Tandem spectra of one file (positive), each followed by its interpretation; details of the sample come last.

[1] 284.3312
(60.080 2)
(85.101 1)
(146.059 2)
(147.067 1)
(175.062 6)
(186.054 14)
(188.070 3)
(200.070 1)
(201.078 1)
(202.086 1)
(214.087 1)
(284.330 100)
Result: Tentative composition C19H42N+. Observed at 406 s.

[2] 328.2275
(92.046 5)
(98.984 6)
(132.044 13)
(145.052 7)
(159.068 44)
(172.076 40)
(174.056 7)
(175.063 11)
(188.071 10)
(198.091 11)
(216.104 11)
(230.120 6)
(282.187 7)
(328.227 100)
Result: Likely formula C21H29NO2 ([M+H]+, ion C21H30NO2+). Class: Quinolines and derivatives. Observed at 413 s.
Candidates for C21H29NO2 [M+H]+, with the chance of each: 1-hydroxy-3-methyl-2-[(E)-undec-2-enyl]quinolin-4-one, CCCCCCCCC=CCc1c(C)c(=O)c2ccccc2n1O 4%; CCCCCCCC1OC1CCCc1cc(=O)c2ccccc2[nH]1 (in silico) 3%; 1-(3-methyl-2-octylquinolin-4-yl)oxypropan-2-one, CCCCCCCCc1nc2ccccc2c(OCC(C)=O)c1C 3%; not listed 90%

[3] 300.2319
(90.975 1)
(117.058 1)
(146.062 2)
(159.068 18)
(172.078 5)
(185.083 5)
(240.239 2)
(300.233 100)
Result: Likely formula C20H29NO ([M+H]+, ion C20H30NO+). Class: Quinolines and derivatives. This scan alone may not settle the call. Observed at 429 s.
Candidates for C20H29NO [M+H]+, with the chance of each: 1-methyl-2-n-decylquinolin-4(1h)-one, CCCCCCCCCCc1cc(=O)c2ccccc2n1C 30%; 2-Undecyl-4(1H)-quinolinone, CCCCCCCCCCCc1cc(=O)c2ccccc2[nH]1 8%; not listed 62%

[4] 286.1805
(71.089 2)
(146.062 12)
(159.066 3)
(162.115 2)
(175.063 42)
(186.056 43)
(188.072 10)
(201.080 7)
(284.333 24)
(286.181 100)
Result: Likely formula C18H23NO2 ([M+H]+, ion C18H24NO2+). Class: Quinolines and derivatives. This scan alone may not settle the call. Observed at 429 s.
Candidates for C18H23NO2 [M+H]+, with the chance of each: 1-hydroxy-2-(non-1-en-1-yl)quinolin-4-one, CCCCCCCC=Cc1cc(=O)c2ccccc2n1O 28%; CCCCCCCC=Cc1[nH]c2ccccc2c(=O)c1O (in silico) 10%; not listed 62%

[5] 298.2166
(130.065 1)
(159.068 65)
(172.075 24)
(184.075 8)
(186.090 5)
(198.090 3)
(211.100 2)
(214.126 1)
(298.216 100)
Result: [M+H]+ of C20H27NO; a weak lead is CCCCCCCCC=CCc1cc(=O)c2ccccc2[nH]1 or something close to it. Class: Quinolines and derivatives. Observed at 409 s.
Candidates for C20H27NO [M+H]+, with the chance of each: CCCCCCCCC=CCc1cc(=O)c2ccccc2[nH]1 51%; 2-[(E)-dec-1-enyl]-1-methylquinolin-4-one, CCCCCCCCC=Cc1cc(=O)c2ccccc2n1C 6%; 2-octyl-1-prop-1-enylquinolin-4-one, CC=Cn1c(CCCCCCCC)cc(=O)c2ccccc21 4%; not listed 39%

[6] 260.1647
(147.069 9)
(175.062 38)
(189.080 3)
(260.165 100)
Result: [M+H]+ of C16H21NO2; a weak lead is 2-heptyl-3-hydroxy-4(1H)-Quinolone, CCCCCCCc1nc2ccccc2c(O)c1O or something close to it. Class: Quinolines and derivatives. Observed at 444 s.
Candidates for C16H21NO2 [M+H]+, with the chance of each: 2-heptyl-3-hydroxy-4(1H)-Quinolone, CCCCCCCc1nc2ccccc2c(O)c1O 37%; 2-heptan-2-yl-3-hydroxy-1H-quinolin-4-one, CCCCCC(C)c1[nH]c2ccccc2c(=O)c1O 5%; not listed 58%

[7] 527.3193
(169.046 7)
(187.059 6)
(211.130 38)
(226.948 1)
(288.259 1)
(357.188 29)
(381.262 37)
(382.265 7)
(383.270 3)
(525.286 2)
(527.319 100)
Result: Peaks explained: 357.188 C16H30NaO7+, 211.130 C10H20NaO3+, 187.059 C8H11O5+, 169.046 C6H10NaO4+. [M+Na]+ of C26H48O9; probably Rha-C10-C10, CCCCCCCC(CC(=O)O)OC(=O)CC(CCCCCCC)OC1OC(C)C(O)C(O)C1O or a near isomer. Class: Fatty Acyls. Observed at 433 s.
Candidates for C26H48O9 [M+Na]+, with the chance of each: Rha-C10-C10, CCCCCCCC(CC(=O)O)OC(=O)CC(CCCCCCC)OC1OC(C)C(O)C(O)C1O 81%; not listed 19%

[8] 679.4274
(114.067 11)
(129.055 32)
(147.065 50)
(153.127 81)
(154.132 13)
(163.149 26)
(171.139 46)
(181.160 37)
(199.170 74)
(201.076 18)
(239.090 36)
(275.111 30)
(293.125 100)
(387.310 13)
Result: Fragment formulas: 199.170 C12H23O2+, 153.127 C10H17O+, 147.065 C6H11O4+. Ion formula C34H63O13+; adduct and structure open. Class: Fatty Acyls. Observed at 448 s.

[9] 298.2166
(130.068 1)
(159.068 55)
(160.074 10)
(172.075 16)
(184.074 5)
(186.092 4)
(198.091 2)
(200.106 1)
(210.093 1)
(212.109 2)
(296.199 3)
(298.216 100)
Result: Main product ions: 198.091 C13H12NO+, 184.074 C12H10NO+, 172.075 C11H10NO+. [M+H]+ of C20H27NO; a weak lead is CCCCCCCCC=CCc1cc(=O)c2ccccc2[nH]1 or something close to it. Class: Quinolines and derivatives. Observed at 411 s.
Candidates for C20H27NO [M+H]+, with the chance of each: CCCCCCCCC=CCc1cc(=O)c2ccccc2[nH]1 51%; 2-[(E)-dec-1-enyl]-1-methylquinolin-4-one, CCCCCCCCC=Cc1cc(=O)c2ccccc2n1C 6%; 2-octyl-1-prop-1-enylquinolin-4-one, CC=Cn1c(CCCCCCCC)cc(=O)c2ccccc21 4%; not listed 39%

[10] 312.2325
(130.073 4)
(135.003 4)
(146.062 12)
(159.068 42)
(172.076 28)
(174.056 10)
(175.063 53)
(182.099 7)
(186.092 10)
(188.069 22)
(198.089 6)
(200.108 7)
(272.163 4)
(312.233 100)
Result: Ion formula C21H30NO+; adduct and structure open. This scan alone may not settle the call. Observed at 418 s.

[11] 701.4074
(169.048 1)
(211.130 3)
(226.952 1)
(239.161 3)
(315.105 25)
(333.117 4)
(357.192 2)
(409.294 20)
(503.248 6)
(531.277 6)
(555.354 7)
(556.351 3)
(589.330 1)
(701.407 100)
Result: Fragments: 409.294 C24H41O5+, 315.105 C12H20NaO8+. [M+Na]+ of C34H62O13; a weak lead is CCCCCCCCCC(CC(=O)O)OC(=O)CC(CCCCCCC)OC1OC(C)C(O)C(O)C1OC1OC(C)C(O)C(O)C1O or something close to it. Class: Fatty Acyls. Observed at 444 s.
Candidates for C34H62O13 [M+Na]+, with the chance of each: CCCCCCCCCC(CC(=O)O)OC(=O)CC(CCCCCCC)OC1OC(C)C(O)C(O)C1OC1OC(C)C(O)C(O)C1O 38%; not listed 62%

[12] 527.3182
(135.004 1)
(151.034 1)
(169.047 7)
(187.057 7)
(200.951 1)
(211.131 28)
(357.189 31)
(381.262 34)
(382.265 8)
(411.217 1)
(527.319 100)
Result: Fragments: 357.189 C16H30NaO7+, 211.131 C10H20NaO3+, 187.057 C6H12NaO5+, 169.047 C6H10NaO4+. [M+Na]+ of C26H48O9; probably Rha-C10-C10, CCCCCCCC(CC(=O)O)OC(=O)CC(CCCCCCC)OC1OC(C)C(O)C(O)C1O or a near isomer. Class: Fatty Acyls. Observed at 436 s.
Candidates for C26H48O9 [M+Na]+, with the chance of each: Rha-C10-C10, CCCCCCCC(CC(=O)O)OC(=O)CC(CCCCCCC)OC1OC(C)C(O)C(O)C1O 81%; not listed 19%

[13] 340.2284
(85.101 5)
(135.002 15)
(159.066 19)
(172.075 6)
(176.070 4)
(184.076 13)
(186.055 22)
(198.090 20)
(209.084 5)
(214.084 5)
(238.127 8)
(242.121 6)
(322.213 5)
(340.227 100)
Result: Low-mass fragments fit 85.101 C6H13+. Observed at 421 s.

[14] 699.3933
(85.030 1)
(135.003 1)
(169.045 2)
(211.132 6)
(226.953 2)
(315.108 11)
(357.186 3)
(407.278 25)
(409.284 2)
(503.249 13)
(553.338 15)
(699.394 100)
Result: Fragment formulas: 553.338 C30H49O9+, 503.249 C24H39O11+, 315.108 C14H19O8+, 211.132 C12H19O3+. Likely formula C34H60O13 ([M+Na]+, ion C34H60NaO13+). Class: Fatty Acyls. Observed at 429 s.
Candidates for C34H60O13 [M+Na]+, with the chance of each: CCCCCCCC=CC(CC(=O)O)OC(=O)CC(CCCCCCC)OC1OC(C)C(O)C(O)C1OC1OC(C)C(O)C(O)C1O (in silico) 12%; not listed 88%

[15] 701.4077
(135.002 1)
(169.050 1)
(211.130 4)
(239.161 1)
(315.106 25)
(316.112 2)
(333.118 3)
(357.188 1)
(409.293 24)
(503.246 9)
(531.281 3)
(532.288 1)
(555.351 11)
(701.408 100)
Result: Main product ions: 503.246 C22H40NaO11+, 409.293 C22H42NaO5+, 315.106 C12H20NaO8+. [M+Na]+ of C34H62O13; a weak lead is CCCCCCCCCC(CC(=O)O)OC(=O)CC(CCCCCCC)OC1OC(C)C(O)C(O)C1OC1OC(C)C(O)C(O)C1O or something close to it. Class: Fatty Acyls. Observed at 445 s.
Candidates for C34H62O13 [M+Na]+, with the chance of each: CCCCCCCCCC(CC(=O)O)OC(=O)CC(CCCCCCC)OC1OC(C)C(O)C(O)C1OC1OC(C)C(O)C(O)C1O 38%; not listed 62%

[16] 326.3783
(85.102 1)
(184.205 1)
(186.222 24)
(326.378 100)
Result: Assigned ions: 186.222 C12H28N+, 184.205 C12H26N+. [M]+ of C22H48N; probably Didecyl-dimethylammonium, CCCCCCCCCC[N+](C)(C)CCCCCCCCCC or a near isomer. Class: Organonitrogen compounds. Observed at 424 s.
Candidates for C22H48N [M]+, with the chance of each: Didecyl-dimethylammonium, CCCCCCCCCC[N+](C)(C)CCCCCCCCCC 86%; not listed 14%

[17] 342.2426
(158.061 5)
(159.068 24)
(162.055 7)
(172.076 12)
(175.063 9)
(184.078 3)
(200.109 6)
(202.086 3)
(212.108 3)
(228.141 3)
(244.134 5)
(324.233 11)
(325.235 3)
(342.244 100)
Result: Likely formula C22H31NO2 ([M+H]+, ion C22H32NO2+). Class: Quinolines and derivatives. This scan alone may not settle the call. Observed at 430 s.
Candidates for C22H31NO2 [M+H]+, with the chance of each: CCCCC=CCCCCCCCc1cc(O)c2ccccc2[n+]1[O-] (in silico) 14%; not listed 86%

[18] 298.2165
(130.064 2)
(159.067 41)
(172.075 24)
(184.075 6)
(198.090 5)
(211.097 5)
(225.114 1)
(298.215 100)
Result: Assigned ions: 184.075 C12H10NO+, 172.075 C11H10NO+. [M+H]+ of C20H27NO; a weak lead is CCCCCCCCC=CCc1cc(=O)c2ccccc2[nH]1 or something close to it. Class: Quinolines and derivatives. Observed at 408 s.
Candidates for C20H27NO [M+H]+, with the chance of each: CCCCCCCCC=CCc1cc(=O)c2ccccc2[nH]1 51%; 2-[(E)-dec-1-enyl]-1-methylquinolin-4-one, CCCCCCCCC=Cc1cc(=O)c2ccccc2n1C 6%; 2-octyl-1-prop-1-enylquinolin-4-one, CC=Cn1c(CCCCCCCC)cc(=O)c2ccccc21 4%; not listed 39%

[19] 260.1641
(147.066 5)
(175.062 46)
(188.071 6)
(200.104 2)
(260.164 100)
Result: [M+H]+ of C16H21NO2; a weak lead is 2-heptyl-3-hydroxy-4(1H)-Quinolone, CCCCCCCc1nc2ccccc2c(O)c1O or something close to it. Class: Quinolines and derivatives. Observed at 408 s.
Candidates for C16H21NO2 [M+H]+, with the chance of each: 2-heptyl-3-hydroxy-4(1H)-Quinolone, CCCCCCCc1nc2ccccc2c(O)c1O 37%; 2-heptan-2-yl-3-hydroxy-1H-quinolin-4-one, CCCCCC(C)c1[nH]c2ccccc2c(=O)c1O 5%; not listed 58%

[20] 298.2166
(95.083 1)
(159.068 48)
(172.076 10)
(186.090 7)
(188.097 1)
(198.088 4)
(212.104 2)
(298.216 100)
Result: [M+H]+ of C20H27NO; a weak lead is CCCCCCCCC=CCc1cc(=O)c2ccccc2[nH]1 or something close to it. Class: Quinolines and derivatives. Observed at 413 s.
Candidates for C20H27NO [M+H]+, with the chance of each: CCCCCCCCC=CCc1cc(=O)c2ccccc2[nH]1 50%; 2-[(E)-dec-1-enyl]-1-methylquinolin-4-one, CCCCCCCCC=Cc1cc(=O)c2ccccc2n1C 6%; 2-octyl-1-prop-1-enylquinolin-4-one, CC=Cn1c(CCCCCCCC)cc(=O)c2ccccc21 4%; not listed 40%

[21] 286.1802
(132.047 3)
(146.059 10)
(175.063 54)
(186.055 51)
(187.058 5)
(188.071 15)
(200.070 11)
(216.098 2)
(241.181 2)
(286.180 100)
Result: Peaks explained: 188.071 C11H10NO2+, 186.055 C11H8NO2+. Tentative composition C18H24NO2+. Observed at 420 s.
Candidates for C18H23NO2 [M+H]+, with the chance of each: CCCCCCCC=Cc1[nH]c2ccccc2c(=O)c1O (in silico) 16%; not listed 84%

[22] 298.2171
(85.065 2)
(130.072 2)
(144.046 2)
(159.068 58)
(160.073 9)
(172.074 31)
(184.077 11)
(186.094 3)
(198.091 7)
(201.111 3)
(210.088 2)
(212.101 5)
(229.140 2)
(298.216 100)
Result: Likely formula C20H27NO ([M+H]+, ion C20H28NO+). This scan alone may not settle the call. Observed at 407 s.
Candidates for C20H27NO [M+H]+, with the chance of each: 2-[(Z)-undec-4-enyl]-1H-quinolin-4-one, CCCCCCC=CCCCc1cc(=O)c2ccccc2[nH]1 13%; 2-undec-3-enyl-1H-quinolin-4-one, CCCCCCCC=CCCc1cc(=O)c2ccccc2[nH]1 11%; 3-ethyl-2-non-1-enyl-1H-quinolin-4-one, CCCCCCCC=Cc1[nH]c2ccccc2c(=O)c1CC 5%; not listed 71%

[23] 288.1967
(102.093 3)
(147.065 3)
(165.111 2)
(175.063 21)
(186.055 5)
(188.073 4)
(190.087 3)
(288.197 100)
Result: Ion formula C18H26NO2+; adduct and structure open. Class: Quinolines and derivatives. This scan alone may not settle the call. Observed at 446 s.

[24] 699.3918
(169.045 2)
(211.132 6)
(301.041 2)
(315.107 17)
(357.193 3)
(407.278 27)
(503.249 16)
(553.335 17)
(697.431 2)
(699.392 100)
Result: Fragments: 407.278 C24H39O5+, 315.107 C14H19O8+. Likely formula C34H60O13 ([M+Na]+, ion C34H60NaO13+). Class: Fatty Acyls. Observed at 431 s.
Candidates for C34H60O13 [M+Na]+, with the chance of each: CCCCCCCC=CC(CC(=O)O)OC(=O)CC(CCCCCCC)OC1OC(C)C(O)C(O)C1OC1OC(C)C(O)C(O)C1O (in silico) 12%; not listed 88%

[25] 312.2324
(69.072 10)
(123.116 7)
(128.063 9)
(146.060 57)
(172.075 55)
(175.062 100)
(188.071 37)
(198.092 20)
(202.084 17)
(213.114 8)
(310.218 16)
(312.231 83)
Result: Ion formula C21H30NO+; adduct and structure open. This scan alone may not settle the call. Observed at 420 s.

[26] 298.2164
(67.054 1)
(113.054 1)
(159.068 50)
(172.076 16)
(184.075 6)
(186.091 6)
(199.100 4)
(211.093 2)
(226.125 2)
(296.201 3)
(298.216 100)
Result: Fragment formulas: 186.091 C12H12NO+, 184.075 C12H10NO+, 172.076 C11H10NO+. [M+H]+ of C20H27NO; a weak lead is CCCCCCCCC=CCc1cc(=O)c2ccccc2[nH]1 or something close to it. Class: Quinolines and derivatives. Observed at 403 s.
Candidates for C20H27NO [M+H]+, with the chance of each: CCCCCCCCC=CCc1cc(=O)c2ccccc2[nH]1 51%; 2-[(E)-dec-1-enyl]-1-methylquinolin-4-one, CCCCCCCCC=Cc1cc(=O)c2ccccc2n1C 6%; 2-octyl-1-prop-1-enylquinolin-4-one, CC=Cn1c(CCCCCCCC)cc(=O)c2ccccc21 4%; not listed 39%

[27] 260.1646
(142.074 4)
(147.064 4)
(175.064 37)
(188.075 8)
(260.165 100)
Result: Tentative composition C16H22NO2+. This scan alone may not settle the call. Observed at 446 s.

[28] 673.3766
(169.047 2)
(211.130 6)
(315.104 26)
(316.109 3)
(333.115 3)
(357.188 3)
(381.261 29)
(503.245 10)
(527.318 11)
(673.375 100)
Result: Main product ions: 381.261 C20H38NaO5+, 315.104 C12H20NaO8+. [M+Na]+ of C32H58O13; a weak lead is Rha-Rha-C10-C10, CCCCCCCC(CC(=O)O)OC(=O)CC(CCCCCCC)OC1OC(C)C(O)C(O)C1OC1OC(C)C(O)C(O)C1O or something close to it. Class: Fatty Acyls. Observed at 405 s.
Candidates for C32H58O13 [M+Na]+, with the chance of each: Rha-Rha-C10-C10, CCCCCCCC(CC(=O)O)OC(=O)CC(CCCCCCC)OC1OC(C)C(O)C(O)C1OC1OC(C)C(O)C(O)C1O 67%; CCCCCCCC(CC(=O)O)OC(=O)CC(CCCCCCC)OC1OC(C)C(O)C(OC2OC(C)C(O)C(O)C2O)C1O 6%; CCCCCCCC(CC(=O)O)OC(=O)CC(CCCCCCC)OC1(OC2OC(C)C(O)C(O)C2O)COC(C)C(O)C1O 5%; CCCCCC(C)C(CC(=O)O)OC(=O)CC(OC1OC(C)C(O)C(O)C1OC1OC(C)C(O)C(O)C1O)C(C)CCCCC 4%; not listed 18%

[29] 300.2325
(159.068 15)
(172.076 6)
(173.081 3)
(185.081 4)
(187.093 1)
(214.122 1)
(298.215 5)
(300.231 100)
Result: [M+H]+ of C20H29NO; a weak lead is 2-Undecyl-4(1H)-quinolinone, CCCCCCCCCCCc1cc(=O)c2ccccc2[nH]1 or something close to it. Class: Quinolines and derivatives. Observed at 419 s.
Candidates for C20H29NO [M+H]+, with the chance of each: 2-Undecyl-4(1H)-quinolinone, CCCCCCCCCCCc1cc(=O)c2ccccc2[nH]1 66%; not listed 34%

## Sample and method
Organism or sample type: Pseudomonas aeruginosa
Acquired on: impact HD
Preparation in this study: Static 48 h culture at 37 C in SCFM2; extracted with ethyl acetate:methanol, resuspended in methanol; Kinetex C18 UPLC, 9 min water-acetonitrile gradient, Bruker maXis II qTOF, positive ESI data-dependent MS/MS.
Extract: ethyl acetate:methanol 1:1
Time: 48 h
Origin: laboratory strain
Strain: PAO1
Medium: dialyzed bovine submaxillary mucin SCFM2 artificial sputum medium
Data set: Pseudomonas aeruginosa Strains in dBSM SCFM2
Tags: strains, artificial sputum medium, workflow example
Accession: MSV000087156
